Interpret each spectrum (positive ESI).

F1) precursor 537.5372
# Tall [above 33% of base peak]
282.279 [C18H36NO+]
# Medium [8-33%]
299.305 [C18H39N2O+],283.282,281.296 [C18H37N2+]
Call: [M+H]+ of C34H68N2O2; a weak lead is N-[2-(hexadecanoylamino)ethyl]hexadecanamide, CCCCCCCCCCCCCCCC(=O)NCCNC(=O)CCCCCCCCCCCCCCC or something close to it. Likely class: Fatty Acyls. RT = 15.3 min.
Chance of each structure for C34H68N2O2 [M+H]+: N-[2-(hexadecanoylamino)ethyl]hexadecanamide, CCCCCCCCCCCCCCCC(=O)NCCNC(=O)CCCCCCCCCCCCCCC, p=0.50; other, p=0.50

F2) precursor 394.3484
# Tall [above 33% of base peak]
394.347 [C28H44N+ (precursor)]
# Medium [8-33%]
322.253 [C23H32N+ (C5H12 lost)],134.096 [C9H12N+]
# Short [below 8%]
336.286,323.263 [C23H33N+•],305.816,257.117,137.135,136.043,135.095,93.073
Call: Likely DODPA, CC(C)(C)CC(C)(C)c1ccc(Nc2ccc(C(C)(C)CC(C)(C)C)cc2)cc1 or a close isomer (C28H43N, [M+H]+). Likely class: Benzene and substituted derivatives. This scan alone may not settle the call. RT = 15.3 min.
Chance of each structure for C28H43N [M+H]+: DODPA, CC(C)(C)CC(C)(C)c1ccc(Nc2ccc(C(C)(C)CC(C)(C)C)cc2)cc1, p=0.43; CCCCCC(C)(C)c1ccc(Nc2ccc(C(C)(C)CCCCC)cc2)cc1, p=0.12; CCC(C)(C)C(C)(C)c1ccc(Nc2ccc(C(C)(C)C(C)(C)CC)cc2)cc1, p=0.04; CCCC(C)C(C)(C)c1ccc(Nc2ccc(C(C)(C)C(C)CCC)cc2)cc1, p=0.03; other, p=0.38

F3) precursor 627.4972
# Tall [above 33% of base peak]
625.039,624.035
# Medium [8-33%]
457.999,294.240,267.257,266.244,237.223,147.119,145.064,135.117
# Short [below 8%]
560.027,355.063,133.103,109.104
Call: Best ion formula, uncertain: C40H67O5+. This scan alone may not settle the call. Some main peaks are unassigned, so the spectrum may be mixed. RT = 15.3 min

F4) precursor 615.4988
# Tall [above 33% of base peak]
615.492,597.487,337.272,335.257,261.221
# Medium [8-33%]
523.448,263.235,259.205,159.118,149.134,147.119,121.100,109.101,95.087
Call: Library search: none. No formula scored well. Precursor loses H2O to 597.487. By mass alone: 159.118 C12H15+, 109.101 C8H13+. RT = 15.4 min

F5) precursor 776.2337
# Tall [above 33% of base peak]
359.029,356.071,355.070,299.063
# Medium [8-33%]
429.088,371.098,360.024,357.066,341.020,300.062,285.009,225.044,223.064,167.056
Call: Reads as siloxane background ion. RT = 15.4 min

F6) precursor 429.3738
# Tall [above 33% of base peak]
165.092 [C10H13O2+]
# Medium [8-33%]
219.139 [C14H19O2+],205.125,191.107 [C12H15O2+],177.092 [C11H13O2+],175.113,163.112 [C11H15O+],149.094
# Short [below 8%]
233.153 [C15H21O2+],201.130,189.130,177.127,166.097,151.076 [C9H11O2+]
Call: C29H49O2+; most likely C29H48O2 as [M+H]+. No structure assigned. RT = 15.4 min.
Chance of each structure for C29H48O2 [M+H]+: C=C(C)CCCC(C)CCCC(C)CCCC1(C)CCc2c(C)c(O)c(C)c(C)c2O1, p=0.30; C=C(C)C(CCC(C)CCCC(C)C)CCC1(C)CCc2c(C)c(O)c(C)c(C)c2O1, p=0.03; other, p=0.67

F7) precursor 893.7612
# Tall [above 33% of base peak]
430.377,429.374 [C29H49O2+],165.091 [C10H13O2+]
# Medium [8-33%]
166.093,163.113
# Short [below 8%]
431.371,289.235,233.155 [C15H21O2+],205.124
Call: The ion is C58H101O6+. This scan alone may not settle the call. RT = 15.5 min

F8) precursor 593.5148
# Tall [above 33% of base peak]
337.276 [C21H37O3+],313.274 [C19H37O3+]
# Medium [8-33%]
575.518,338.275,314.278,263.242,239.240,175.151,149.132 [C11H17+],123.113,109.101 [C8H13+]
# Short [below 8%]
576.505,245.227 [C18H29+],95.087
Call: Best ion formula, uncertain: C37H69O5+. RT = 15.5 min

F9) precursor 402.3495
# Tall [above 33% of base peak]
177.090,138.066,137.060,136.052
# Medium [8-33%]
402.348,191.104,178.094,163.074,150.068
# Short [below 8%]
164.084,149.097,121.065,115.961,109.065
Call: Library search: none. No formula scored well. By mass alone: 149.097 C10H13O+, 121.065 C8H9O+, 109.065 C7H9O+. RT = 15.6 min

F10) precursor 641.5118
# Tall [above 33% of base peak]
294.244 [C18H32NO2+],266.247 [C17H32NO+],237.221 [C16H29O+],145.061 [C5H9N2O3+]
# Medium [8-33%]
399.284,382.275,381.276 [C21H37N2O4+],312.253 [C18H34NO3+],295.250,267.248,238.224,163.072 [C5H11N2O4+],106.049 [C3H8NO3+]
# Short [below 8%]
219.209
Call: C36H69N2O7+; most likely C36H68N2O7 as [M+H]+. No structure assigned. Likely class: Carboxylic acids and derivatives. RT = 15.6 min.
Chance of each structure for C36H68N2O7 [M+H]+: Topostin D (D640), CCCCCCCCCCCCCC(CC(=O)NCC(=O)NC(CO)C(=O)O)OC(=O)CCCCCCCCCCCC(C)C, p=0.21; CC(C)CCCCCCCCCCCC(=O)OC(CCCCCCCCCCC(C)C)CC(=O)NCC(=O)NC(CO)C(=O)O, p=0.20; NAGlySer 15:0/16:0, CCCCCCCCCCCCCCC(=O)OC(CCCCCCCC)CCCCCCC(=O)NCC(=O)NC(CO)C(=O)O, p=0.13; other, p=0.46

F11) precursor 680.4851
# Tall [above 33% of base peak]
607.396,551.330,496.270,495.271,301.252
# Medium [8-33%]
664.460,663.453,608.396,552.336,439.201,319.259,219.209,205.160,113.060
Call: Best ion formula, uncertain: C42H67NO4P+. This scan alone may not settle the call. RT = 15.7 min

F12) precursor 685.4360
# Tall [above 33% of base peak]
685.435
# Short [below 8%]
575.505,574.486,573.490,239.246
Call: The ion is C42H63NaO4P+. Another ion of the same compound would help confirm this. RT = 15.7 min

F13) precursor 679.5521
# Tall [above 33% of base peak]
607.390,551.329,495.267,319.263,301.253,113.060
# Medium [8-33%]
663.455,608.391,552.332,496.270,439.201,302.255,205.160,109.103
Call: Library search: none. No formula scored well. RT = 15.7 min

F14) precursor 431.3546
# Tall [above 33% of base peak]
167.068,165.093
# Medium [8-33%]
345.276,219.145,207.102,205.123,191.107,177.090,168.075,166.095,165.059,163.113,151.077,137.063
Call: Best ion formula, uncertain: C28H47O3+. This scan alone may not settle the call. Some main peaks are unassigned, so the spectrum may be mixed. RT = 15.7 min

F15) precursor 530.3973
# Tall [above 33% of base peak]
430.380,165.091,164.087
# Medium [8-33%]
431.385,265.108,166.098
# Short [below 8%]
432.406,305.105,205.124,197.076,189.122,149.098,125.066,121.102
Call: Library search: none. No formula scored well. By mass alone: 121.102 C9H13+. RT = 15.7 min

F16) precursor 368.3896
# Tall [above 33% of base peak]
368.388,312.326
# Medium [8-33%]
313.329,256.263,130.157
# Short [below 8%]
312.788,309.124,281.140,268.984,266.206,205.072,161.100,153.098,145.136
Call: The ion is C24H50NO+. RT = 15.8 min

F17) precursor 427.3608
# Tall [above 33% of base peak]
165.091 [C10H13O2+]
# Medium [8-33%]
219.141,205.123 [C13H17O2+],191.110,179.109,177.094,164.083,163.112 [C11H15O+]
# Short [below 8%]
414.339,351.193,233.158,205.165,189.124,109.101 [C8H13+]
Call: Best ion formula, uncertain: C29H47O2+. This scan alone may not settle the call. RT = 15.8 min

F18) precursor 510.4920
# Tall [above 33% of base peak]
264.268 [C18H34N+],236.239 [C16H30N+],208.208
# Medium [8-33%]
265.275,254.246,237.242,224.239,209.212
# Short [below 8%]
492.477 [C32H62NO2+ (H2O lost)],282.288,237.111,228.240,226.222,196.204
Call: Tentatively the lipid Cer 32:1;O2 (C32H63NO3, [M+H]+). This scan alone may not settle the call. RT = 15.9 min

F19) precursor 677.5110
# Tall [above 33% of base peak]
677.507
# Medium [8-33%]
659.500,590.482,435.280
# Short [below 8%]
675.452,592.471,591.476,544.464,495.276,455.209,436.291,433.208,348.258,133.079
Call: Best ion formula, uncertain: C37H70N2NaO7+. RT = 16.0 min

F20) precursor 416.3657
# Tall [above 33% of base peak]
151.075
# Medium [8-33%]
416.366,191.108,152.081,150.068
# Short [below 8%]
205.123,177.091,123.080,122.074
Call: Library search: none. Formula candidates: C24H51NO2P+ (score 0.16, explains 65%). RT = 16.0 min

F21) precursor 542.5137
# Tall [above 33% of base peak]
525.506,524.502 [C33H66NO3+ (H2O lost)],270.279 [C17H36NO+],252.269 [C17H34N+]
# Medium [8-33%]
540.538,506.493 [C33H64NO2+ (2 H2O lost)],311.293 [C20H39O2+],272.257,271.281,254.246,253.275,251.002,248.984,240.271
Call: C33H68NO4+; most likely C33H67NO4 as [M+H]+. No structure assigned. This scan alone may not settle the call. RT = 16.1 min

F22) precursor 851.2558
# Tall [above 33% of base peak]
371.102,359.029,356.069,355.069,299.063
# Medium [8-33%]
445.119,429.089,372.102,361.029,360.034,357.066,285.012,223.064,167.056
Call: Reads as siloxane background ion. RT = 16.2 min

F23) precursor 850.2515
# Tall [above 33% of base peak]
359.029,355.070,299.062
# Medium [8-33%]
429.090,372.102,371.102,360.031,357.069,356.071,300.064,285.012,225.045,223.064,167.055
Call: Reads as siloxane background ion. RT = 16.2 min

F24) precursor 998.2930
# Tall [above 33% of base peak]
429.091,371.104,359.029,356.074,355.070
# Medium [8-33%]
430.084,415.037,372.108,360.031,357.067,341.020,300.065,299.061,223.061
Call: Reads as siloxane background ion. RT = 16.4 min

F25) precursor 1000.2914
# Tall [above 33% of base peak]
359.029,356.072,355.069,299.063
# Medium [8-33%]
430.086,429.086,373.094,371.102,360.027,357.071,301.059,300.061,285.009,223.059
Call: Reads as siloxane background ion. RT = 16.4 min

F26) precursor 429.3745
# Tall [above 33% of base peak]
165.091 [C10H13O2+]
# Medium [8-33%]
219.138 [C14H19O2+],205.120,191.107 [C12H15O2+],177.089,166.095,164.084,163.111 [C11H15O+],149.096 [C10H13O+]
# Short [below 8%]
429.372 [C29H49O2+ (precursor)],233.156,175.111 [C12H15O+],173.132 [C13H17+],137.096 [C9H13O+]
Call: C29H49O2+; most likely C29H48O2 as [M+H]+. No structure assigned. Likely class: Prenol lipids. RT = 16.5 min.
Chance of each structure for C29H48O2 [M+H]+: C=C(C)CCCC(C)CCCC(C)CCCC1(C)CCc2c(C)c(O)c(C)c(C)c2O1, p=0.30; C=C(C)C(CCC(C)CCCC(C)C)CCC1(C)CCc2c(C)c(O)c(C)c(C)c2O1, p=0.03; other, p=0.67

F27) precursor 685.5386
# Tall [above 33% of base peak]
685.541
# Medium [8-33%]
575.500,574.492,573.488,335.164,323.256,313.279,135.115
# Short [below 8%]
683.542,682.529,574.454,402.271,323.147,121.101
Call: Best ion formula, uncertain: C41H74NaO6+. RT = 16.7 min

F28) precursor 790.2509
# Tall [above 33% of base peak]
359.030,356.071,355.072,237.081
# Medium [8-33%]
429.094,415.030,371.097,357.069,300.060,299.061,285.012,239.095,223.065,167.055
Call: Reads as siloxane background ion. RT = 16.8 min

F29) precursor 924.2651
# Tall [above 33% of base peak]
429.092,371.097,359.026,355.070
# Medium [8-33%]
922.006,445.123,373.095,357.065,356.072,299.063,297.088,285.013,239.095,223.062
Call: Reads as siloxane background ion. RT = 17.0 min

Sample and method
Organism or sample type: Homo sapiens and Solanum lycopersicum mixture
Mass spectrometer: maXis
Serum percent: 25
Extract: 70/30 methanol/water, SPE Oasis HLB
Material: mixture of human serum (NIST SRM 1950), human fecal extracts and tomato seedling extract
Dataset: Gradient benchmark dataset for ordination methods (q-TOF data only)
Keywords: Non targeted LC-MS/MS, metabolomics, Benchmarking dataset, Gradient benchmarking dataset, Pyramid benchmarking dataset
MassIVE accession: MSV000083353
